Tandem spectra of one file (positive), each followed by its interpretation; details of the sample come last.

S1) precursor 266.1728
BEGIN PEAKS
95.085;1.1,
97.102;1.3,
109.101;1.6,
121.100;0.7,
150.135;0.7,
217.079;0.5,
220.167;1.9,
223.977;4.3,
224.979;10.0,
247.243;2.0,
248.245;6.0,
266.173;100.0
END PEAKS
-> The ion is C13H25NNaO3+. This ion alone may not settle the call. RT 1548 s.

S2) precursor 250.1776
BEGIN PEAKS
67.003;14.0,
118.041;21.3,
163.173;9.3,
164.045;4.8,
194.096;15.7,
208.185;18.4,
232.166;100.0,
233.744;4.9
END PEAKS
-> The ion is C13H25NNaO2+. This ion alone may not settle the call. RT 1548 s.

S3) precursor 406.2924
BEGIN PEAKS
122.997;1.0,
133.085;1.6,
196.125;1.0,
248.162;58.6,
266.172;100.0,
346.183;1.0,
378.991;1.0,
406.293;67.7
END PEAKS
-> Ion formula probably C22H41NNaO4+. Estimated probability 0.54. RT 1563 s.
Fragment ions: 406.293 precursor; 266.172 C13H25NNaO3+; 248.162 C13H23NNaO2+

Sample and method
Source: Homo sapiens
Mass spectrometer: LTQ Orbitrap Velos
Study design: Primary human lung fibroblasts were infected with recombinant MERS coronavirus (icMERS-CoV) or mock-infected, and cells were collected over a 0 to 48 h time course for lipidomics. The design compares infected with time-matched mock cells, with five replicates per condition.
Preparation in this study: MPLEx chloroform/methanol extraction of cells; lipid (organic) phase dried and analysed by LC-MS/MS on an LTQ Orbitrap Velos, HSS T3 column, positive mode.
Sample metadata: method: lipidomics LC-MS/MS, positive mode, HSS T3, LTQ Orbitrap Velos; time: 12 h; material: primary lung fibroblasts; treatment: icMERS-CoV infection
Project: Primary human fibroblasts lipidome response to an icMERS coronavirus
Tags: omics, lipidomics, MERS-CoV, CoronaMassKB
